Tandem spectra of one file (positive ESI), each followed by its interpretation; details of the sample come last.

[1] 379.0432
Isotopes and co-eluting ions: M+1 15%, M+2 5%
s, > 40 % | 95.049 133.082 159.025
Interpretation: Ion formula C15H16KO9+; adduct and structure open. Another ion of the same compound would help confirm this. It comes off at 353 s. Collision energy 30.

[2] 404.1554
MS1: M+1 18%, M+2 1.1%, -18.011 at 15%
s, > 40 % | 207.065 [C11H11O4+ (loss of C6H15NO6)]
m, 10–40 % | 175.039 [C10H7O3+] 225.076 [C11H13O5+ (loss of C6H13NO5)]
w, ≤ 10 % | 85.029 [C4H5O2+] 97.029 145.050 214.247
Interpretation: [M+NH4]+ of C17H22O10; a weak lead is Sinapic acid O-glucoside, COc1cc(C=CC(=O)O)cc(OC)c1OC1OC(CO)C(O)C(O)C1O or something close to it. Likely class: Organooxygen compounds. (p = 0.52). It comes off at 353 s. Collision energy 30.
Candidates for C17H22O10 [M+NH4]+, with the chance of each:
Sinapic acid O-glucoside, COc1cc(C=CC(=O)O)cc(OC)c1OC1OC(CO)C(O)C(O)C1O (26%)
Sinapoylhexoside, COc1cc(C=CC(=O)OC2OC(CO)C(O)C(O)C2O)cc(OC)c1O (26%)
something else (48%)

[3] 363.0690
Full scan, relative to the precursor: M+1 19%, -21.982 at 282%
s, > 40 % | 157.011 [C4H6NaO5+] 175.039 [C10H7O3+ (loss of C5H9NaO6)] 207.065 [C11H11O4+ (piece *C(=O)C=Cc1cc(OC)c(O)c(OC)c1)] 229.047 [C11H10NaO4+ (loss of C4H6O5)]
m, 10–40 % | 119.049 [C8H7O+] 147.044 [C9H7O2+ coumaroyl acylium]
w, ≤ 10 % | 363.066 [precursor]
Interpretation: Likely Sinapoyl malate, COc1cc(C=CC(=O)OC(CC(=O)O)C(=O)O)cc(OC)c1O (C15H16O9, [M+Na]+). Likely class: Cinnamic acids and derivatives. (p = 0.83). It comes off at 353 s. Collision energy 30.
Candidates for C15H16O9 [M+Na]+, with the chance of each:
Sinapoyl malate, COc1cc(C=CC(=O)OC(CC(=O)O)C(=O)O)cc(OC)c1O (83%)
something else (17%)

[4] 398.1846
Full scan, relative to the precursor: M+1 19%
s, > 40 % | 203.110 [C10H19O2S+ (loss of C6H13NO6)] 236.132 [C10H22NO3S+ (loss of C6H10O5)]
w, ≤ 10 % | 69.070 [C5H9+] 139.112 175.115
Interpretation: Likely formula C16H31NO8S ([M+H]+, ion C16H32NO8S+). (p = 0.83). It comes off at 354 s. Collision energy 30.

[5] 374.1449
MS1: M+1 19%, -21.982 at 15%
s, > 40 % | 91.054 [C7H7+] 127.039 [C6H7O3+]
m, 10–40 % | 69.034 [C4H5O+] 85.029 [C4H5O2+] 97.029 [C5H5O2+] 99.044 [C5H7O2+] 105.018 [C3H5O4+] 145.050 [C6H9O4+] 231.050 [C9H11O7+ (loss of C7H13NO2)] 249.061 [C9H13O8+ (loss of C7H11NO)]
w, ≤ 10 % | 81.034 [C5H5O+] 87.008 [C3H3O3+] 212.023 213.937
Interpretation: [M+NH4]+ of C16H20O9; a weak lead is O=C(O)CC(=O)OCC1OC(OCc2ccccc2)C(O)C(O)C1O or something close to it. Likely class: Organooxygen compounds. (p = 0.53). It comes off at 355 s. Collision energy 30.
Candidates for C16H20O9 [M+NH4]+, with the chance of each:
O=C(O)CC(=O)OCC1OC(OCc2ccccc2)C(O)C(O)C1O (53%)
something else (47%)

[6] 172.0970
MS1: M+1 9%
s, > 40 % | 126.091 [C7H12NO+ (loss of CH2O2)]
m, 10–40 % | 172.097 [precursor]
Interpretation: Likely formula C8H13NO3 ([M+H]+, ion C8H14NO3+). Likely class: Carboxylic acids and derivatives. (p = 0.82). It comes off at 356 s. Collision energy 30.
Candidates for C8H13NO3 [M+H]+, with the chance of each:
Levetiracetam acid, CCC(C(=O)O)N1CCCC1=O (40%)
2-hexenoylglycine, CCCC=CC(=O)C(N)C(=O)O (4%)
something else (56%)

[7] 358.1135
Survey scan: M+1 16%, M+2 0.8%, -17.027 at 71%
s, > 40 % | 207.065 [C11H11O4+ (loss of C4H9NO5)]
m, 10–40 % | 175.039 [C10H7O3+ (loss of C5H13NO6)]
w, ≤ 10 % | 99.044 119.049 [C8H7O+] 147.044 [C9H7O2+] 161.096
Interpretation: [M+NH4]+ of C15H16O9; best candidate, uncertain: Sinapoyl malate, COc1cc(C=CC(=O)OC(CC(=O)O)C(=O)O)cc(OC)c1O. Likely class: Cinnamic acids and derivatives. (p = 0.55). It comes off at 356 s. Collision energy 30.
Candidates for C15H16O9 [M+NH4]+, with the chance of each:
Sinapoyl malate, COc1cc(C=CC(=O)OC(CC(=O)O)C(=O)O)cc(OC)c1O (55%)
something else (45%)

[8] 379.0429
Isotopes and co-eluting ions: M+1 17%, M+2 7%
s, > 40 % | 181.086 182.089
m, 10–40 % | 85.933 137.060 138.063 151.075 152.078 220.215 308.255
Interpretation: Ion formula C15H16KO9+; adduct and structure open. Another ion of the same compound would help confirm this. Some main peaks are unassigned, so the spectrum may be mixed. It comes off at 356 s. Collision energy 30.

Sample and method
Organism or sample type: Arabidopsis thaliana
Acquired on: Thermo Q Exactive HF hybrid Orbitrap
Run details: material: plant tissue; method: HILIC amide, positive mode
Project: Arabidopsis Nit1 knockout metabolomics
